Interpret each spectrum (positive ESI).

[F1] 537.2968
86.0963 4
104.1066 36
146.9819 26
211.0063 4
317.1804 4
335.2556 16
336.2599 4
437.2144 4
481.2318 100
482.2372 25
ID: Mass differences fit C4H8 to 481.2318. By mass alone: 104.1066 C5H14NO+. Often a marker: 104.1066 (choline); isomers are possible. Formula: undetermined. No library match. tR 6.6 min.

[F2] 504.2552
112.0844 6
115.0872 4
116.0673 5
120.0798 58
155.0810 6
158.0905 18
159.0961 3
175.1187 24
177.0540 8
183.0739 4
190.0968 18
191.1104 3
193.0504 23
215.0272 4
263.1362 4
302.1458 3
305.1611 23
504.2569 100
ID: By mass alone: 155.0810 C7H11N2O2+, 120.0798 C8H10N+. Often a marker: 120.0798 (phenylalanine immonium); isomers are possible. Formula: undetermined. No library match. tR 3.2 min.

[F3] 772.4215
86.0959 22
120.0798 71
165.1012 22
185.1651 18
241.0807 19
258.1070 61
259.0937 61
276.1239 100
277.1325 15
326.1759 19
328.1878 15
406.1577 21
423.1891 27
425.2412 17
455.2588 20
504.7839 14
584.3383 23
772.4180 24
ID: By mass alone: 165.1012 C9H13N2O+, 120.0798 C8H10N+, 86.0959 C5H12N+. Often a marker: 120.0798 (phenylalanine immonium), 86.0959 (leucine or isoleucine immonium); isomers are possible. Formula: undetermined. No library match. tR 4.8 min.

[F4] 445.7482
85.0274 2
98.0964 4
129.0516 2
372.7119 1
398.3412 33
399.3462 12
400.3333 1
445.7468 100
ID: By mass alone: 98.0964 C6H12N+, 85.0274 C4H5O2+. Formula: undetermined. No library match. tR 4.7 min.

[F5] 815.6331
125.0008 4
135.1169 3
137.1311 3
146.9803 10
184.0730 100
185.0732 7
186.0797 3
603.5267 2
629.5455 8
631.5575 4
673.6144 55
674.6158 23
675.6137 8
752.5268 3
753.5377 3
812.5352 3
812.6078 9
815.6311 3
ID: Tentative composition C46H89NO8P+. Class: Glycerophospholipids. The selected precursor is its M+1 isotope peak. tR 9.4 min.

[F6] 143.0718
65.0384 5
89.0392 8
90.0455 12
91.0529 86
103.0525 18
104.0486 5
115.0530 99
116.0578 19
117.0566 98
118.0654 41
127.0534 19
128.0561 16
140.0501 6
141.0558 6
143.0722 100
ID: By mass alone: 127.0534 C10H7+, 115.0530 C9H7+, 104.0486 C7H6N+. Formula: undetermined. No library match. tR 1.4 min.

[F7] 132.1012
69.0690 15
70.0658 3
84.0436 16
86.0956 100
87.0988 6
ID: [M+H]+ of C6H13NO2; a weak lead is Leucine, CC(C)CC(N)C(=O)O or something close to it. Class: Carboxylic acids and derivatives. tR 0.4 min.
Candidates for C6H13NO2 [M+H]+, with the chance of each: Leucine, CC(C)CC(N)C(=O)O (62%) | Isoleucine, CCC(C)C(N)C(=O)O (5%) | not listed (33%)
Peak assignments: 69.0690: C5H9+ | 84.0436: C4H6NO+ | 86.0956: C5H12N+

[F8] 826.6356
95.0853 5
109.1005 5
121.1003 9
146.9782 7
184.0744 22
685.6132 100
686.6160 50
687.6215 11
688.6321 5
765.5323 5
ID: Ion formula C47H89NO8P+; adduct and structure open. tR 9.3 min.

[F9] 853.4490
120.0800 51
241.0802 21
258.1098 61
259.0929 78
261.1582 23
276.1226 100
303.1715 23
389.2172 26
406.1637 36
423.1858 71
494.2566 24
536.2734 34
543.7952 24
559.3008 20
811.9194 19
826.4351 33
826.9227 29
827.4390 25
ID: Mass differences fit HCN to 826.4351. By mass alone: 120.0800 C8H10N+. Often a marker: 120.0800 (phenylalanine immonium); isomers are possible. Formula: undetermined. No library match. tR 4.8 min.

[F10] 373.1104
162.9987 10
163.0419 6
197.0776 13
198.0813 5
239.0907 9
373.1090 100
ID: Tentative composition C14H22NaO10+. tR 3.2 min.
Peak assignments: 162.9987: C6H4NaO4+ | 197.0776: C8H14NaO4+ | 239.0907: C12H15O5+ | 373.1090: C14H22NaO10+ precursor

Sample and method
Source given for the study: food metagenome
MS platform: maXis
Preparation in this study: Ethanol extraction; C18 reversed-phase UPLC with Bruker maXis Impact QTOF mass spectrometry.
Run details: material: food; extract: ethanol; method: C18 RP-UPLC, Bruker maXis Impact QTOF
Data set: ONR - Human Diet - QTOF
Accession: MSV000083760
